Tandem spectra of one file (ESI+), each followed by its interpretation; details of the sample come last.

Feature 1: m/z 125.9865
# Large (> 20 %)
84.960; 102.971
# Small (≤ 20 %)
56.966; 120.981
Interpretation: Reads as calcium adduct ion (CaC3H4NO2+). (p = 0.65). tR 260 s.

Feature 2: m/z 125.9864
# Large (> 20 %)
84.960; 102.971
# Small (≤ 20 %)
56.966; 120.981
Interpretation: Reads as calcium adduct ion (CaC3H4NO2+). (p = 0.65). tR 291 s.

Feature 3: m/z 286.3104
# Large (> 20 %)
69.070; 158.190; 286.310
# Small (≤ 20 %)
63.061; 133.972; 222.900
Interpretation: Ion C18H40NO+, likely [M+H]+ of C18H39NO; structure open. (p = 0.70). tR 291 s.
Annotated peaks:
  m/z 69.070 C5H9+
  m/z 158.190 C10H24N+
  m/z 286.310 precursor

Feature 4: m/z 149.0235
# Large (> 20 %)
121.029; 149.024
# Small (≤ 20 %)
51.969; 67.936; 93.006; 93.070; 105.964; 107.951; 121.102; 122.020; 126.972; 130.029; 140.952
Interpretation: Best ion formula, uncertain: C8H5O3+. tR 261 s.

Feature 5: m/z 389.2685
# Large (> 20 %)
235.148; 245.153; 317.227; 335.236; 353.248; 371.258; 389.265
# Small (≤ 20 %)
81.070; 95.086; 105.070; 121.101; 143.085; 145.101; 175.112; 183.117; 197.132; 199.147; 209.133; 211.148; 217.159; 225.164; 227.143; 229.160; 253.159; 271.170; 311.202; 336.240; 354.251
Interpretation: Likely 7-Ketodeoxycholic acid, CC(CCC(=O)O)C1CCC2C3C(=O)CC4CC(O)CCC4(C)C3CC(O)C12C (C24H38O5, [M+H-H2O]+). Likely class: Steroids and steroid derivatives. (p = 0.74). tR 276 s.
Annotated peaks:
  m/z 81.070 C6H9+
  m/z 95.086 C7H11+
  m/z 105.070 C8H9+
  m/z 121.101 C9H13+
  m/z 143.085 C11H11+
  m/z 145.101 C11H13+
  m/z 175.112 C12H15O+
  m/z 183.117 C14H15+
  m/z 197.132 C15H17+
  m/z 209.133 C16H17+
  m/z 211.148 C16H19+
  m/z 217.159 C15H21O+
  m/z 225.164 C17H21+
  m/z 227.143 C16H19O+
  m/z 271.170 C18H23O2+
  m/z 311.202 C21H27O2+ (C3H10O2 lost)
  m/z 317.227 C24H29+ (H8O4 lost)
  m/z 353.248 C24H33O2+ (2 H2O lost)
  m/z 371.258 C24H35O3+ (H2O lost)
  m/z 389.265 precursor
Possible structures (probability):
  7-Ketodeoxycholic acid, CC(CCC(=O)O)C1CCC2C3C(=O)CC4CC(O)CCC4(C)C3CC(O)C12C as [M+H-H2O]+: 0.74
  9(11),(5beta)-Cholenic acid-3alpha-ol-12-one, CC(CCC(=O)O)C1CCC2C3CCC4CC(O)CCC4(C)C3=CC(=O)C12C as [M+H]+: 0.04
  other: 0.22

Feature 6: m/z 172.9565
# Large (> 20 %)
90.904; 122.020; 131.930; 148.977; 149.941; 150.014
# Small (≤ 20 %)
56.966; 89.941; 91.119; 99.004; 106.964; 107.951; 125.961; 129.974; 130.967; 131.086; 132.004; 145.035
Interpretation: Reads as inorganic or metal-containing ion. (p = 0.80). tR 260 s.

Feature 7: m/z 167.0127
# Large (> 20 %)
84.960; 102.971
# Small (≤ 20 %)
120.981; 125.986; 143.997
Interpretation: Reads as inorganic or metal-containing ion. (p = 0.80). tR 296 s.

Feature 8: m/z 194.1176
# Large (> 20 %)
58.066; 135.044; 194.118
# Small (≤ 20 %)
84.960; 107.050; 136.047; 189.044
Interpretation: [M]+ of C11H16NO2; best candidate, uncertain: (4-carboxyphenyl)methyl-trimethylazanium, C[N+](C)(C)Cc1ccc(C(=O)O)cc1. (p = 0.57). tR 280 s.
Annotated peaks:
  m/z 58.066 C3H8N+
  m/z 107.050 C7H7O+ (C4H9NO lost)
  m/z 135.044 C8H7O2+ (C3H9N lost)
  m/z 194.118 precursor
Possible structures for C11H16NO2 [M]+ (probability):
  (4-carboxyphenyl)methyl-trimethylazanium, C[N+](C)(C)Cc1ccc(C(=O)O)cc1: 0.57
  (3-carboxyphenyl)methyl-trimethylazanium, C[N+](C)(C)Cc1cccc(C(=O)O)c1: 0.06
  other: 0.37

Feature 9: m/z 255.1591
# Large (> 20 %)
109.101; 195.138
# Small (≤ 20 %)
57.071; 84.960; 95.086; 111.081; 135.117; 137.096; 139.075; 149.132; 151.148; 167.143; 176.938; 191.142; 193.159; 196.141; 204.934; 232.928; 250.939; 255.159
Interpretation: Ion C14H23O4+, likely [M+H]+ of C14H22O4; structure open. (p = 0.90). tR 286 s.
Annotated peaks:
  m/z 57.071 C4H9+
  m/z 95.086 C7H11+
  m/z 109.101 C8H13+
  m/z 137.096 C9H13O+
  m/z 139.075 C8H11O2+
  m/z 149.132 C11H17+
  m/z 151.148 C11H19+
  m/z 167.143 C11H19O+ (C3H4O3 lost)
  m/z 193.159 C13H21O+ (CH2O3 lost)
  m/z 195.138 C12H19O2+ (C2H4O2 lost)
  m/z 255.159 precursor

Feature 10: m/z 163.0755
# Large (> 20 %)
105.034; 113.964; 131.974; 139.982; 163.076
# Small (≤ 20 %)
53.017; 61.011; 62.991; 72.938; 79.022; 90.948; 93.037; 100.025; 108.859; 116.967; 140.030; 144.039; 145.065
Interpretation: Composition C10H11O2+; not identified further. Much of the strong signal is not assigned to this ion. tR 250 s.

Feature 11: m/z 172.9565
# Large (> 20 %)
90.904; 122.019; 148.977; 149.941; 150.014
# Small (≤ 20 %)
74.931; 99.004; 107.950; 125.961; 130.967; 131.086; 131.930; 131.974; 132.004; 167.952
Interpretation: Reads as inorganic or metal-containing ion. (p = 0.80). tR 293 s.

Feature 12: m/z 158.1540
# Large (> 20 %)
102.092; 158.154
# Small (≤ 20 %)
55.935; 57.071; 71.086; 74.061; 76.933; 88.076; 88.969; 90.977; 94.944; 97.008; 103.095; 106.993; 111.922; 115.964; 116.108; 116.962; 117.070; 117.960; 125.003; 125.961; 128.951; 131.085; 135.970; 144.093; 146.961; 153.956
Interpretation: Ion C9H20NO+, likely [M+H]+ of C9H19NO; structure open. (p = 0.90). tR 275 s.
Annotated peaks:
  m/z 57.071 C4H9+
  m/z 71.086 C5H11+ (C4H9NO lost)
  m/z 74.061 C3H8NO+ (C6H12 lost)
  m/z 88.076 C4H10NO+ (C5H10 lost)
  m/z 102.092 C5H12NO+ (C4H8 lost)
  m/z 116.108 C6H14NO+ (C3H6 lost)
  m/z 158.154 precursor

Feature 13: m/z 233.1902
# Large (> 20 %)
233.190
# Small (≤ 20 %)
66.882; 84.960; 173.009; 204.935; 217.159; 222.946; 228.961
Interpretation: Composition C16H25O+; not identified further. This scan alone may not settle the call. tR 254 s.

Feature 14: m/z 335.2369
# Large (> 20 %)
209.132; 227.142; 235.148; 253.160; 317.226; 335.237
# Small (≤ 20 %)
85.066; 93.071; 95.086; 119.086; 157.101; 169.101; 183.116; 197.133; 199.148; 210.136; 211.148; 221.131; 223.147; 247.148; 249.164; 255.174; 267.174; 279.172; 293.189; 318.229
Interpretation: Best ion formula, uncertain: C24H31O+. Possibly formed in the source. (p = 0.85). tR 278 s.
Annotated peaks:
  m/z 85.066 C5H9O+
  m/z 93.071 C7H9+
  m/z 95.086 C7H11+
  m/z 119.086 C9H11+
  m/z 157.101 C12H13+
  m/z 169.101 C13H13+
  m/z 183.116 C14H15+
  m/z 197.133 C15H17+
  m/z 199.148 C15H19+
  m/z 209.132 C16H17+
  m/z 211.148 C16H19+
  m/z 235.148 C18H19+
  m/z 247.148 C19H19+ (C5H12O lost)
  m/z 249.164 C19H21+ (C5H10O lost)
  m/z 255.174 C18H23O+ (C6H8 lost)
  m/z 317.226 C24H29+ (H2O lost)
  m/z 335.237 precursor

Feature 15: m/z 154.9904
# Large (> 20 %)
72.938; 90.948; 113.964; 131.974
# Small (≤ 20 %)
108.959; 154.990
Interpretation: Reads as inorganic or metal-containing ion. (p = 0.80). tR 266 s.

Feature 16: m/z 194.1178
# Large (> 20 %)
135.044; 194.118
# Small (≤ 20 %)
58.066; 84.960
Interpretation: [M]+ of C11H16NO2; best candidate, uncertain: (4-carboxyphenyl)methyl-trimethylazanium, C[N+](C)(C)Cc1ccc(C(=O)O)cc1. (p = 0.58). tR 250 s.
Annotated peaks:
  m/z 58.066 C3H8N+
  m/z 135.044 C8H7O2+ (C3H9N lost)
  m/z 194.118 precursor
Possible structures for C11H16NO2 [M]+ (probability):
  (4-carboxyphenyl)methyl-trimethylazanium, C[N+](C)(C)Cc1ccc(C(=O)O)cc1: 0.58
  (3-carboxyphenyl)methyl-trimethylazanium, C[N+](C)(C)Cc1cccc(C(=O)O)c1: 0.06
  other: 0.36

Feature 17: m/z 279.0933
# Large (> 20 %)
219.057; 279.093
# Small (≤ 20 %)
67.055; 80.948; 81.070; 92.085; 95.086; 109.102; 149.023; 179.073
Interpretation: Composition C18H16OP+; not identified further. tR 289 s.

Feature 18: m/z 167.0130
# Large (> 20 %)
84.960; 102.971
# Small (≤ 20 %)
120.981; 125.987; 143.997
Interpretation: Reads as inorganic or metal-containing ion. (p = 0.80). tR 266 s.

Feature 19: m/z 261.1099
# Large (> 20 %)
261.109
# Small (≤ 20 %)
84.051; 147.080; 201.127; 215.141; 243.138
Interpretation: Best ion formula, uncertain: C13H18NaO4+. Another ion of the same compound would help confirm this. tR 249 s.

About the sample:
Source: Rattus norvegicus
Mass spectrometer: Q Exactive
Run details: method: C18 reverse phase, positive mode, Q Exactive; latitude and longitude as deposited: 42.06 N, 87.67 W; extract: methanol-water methanol-water (4:1); treatment: prebiotic diet (GOS and polydextrose); sleep: sleep deprivation; time: time point 4; material: blood plasma; strain: Sprague Dawley
Dataset: ONR Primary - Stool and Plasma
Keywords: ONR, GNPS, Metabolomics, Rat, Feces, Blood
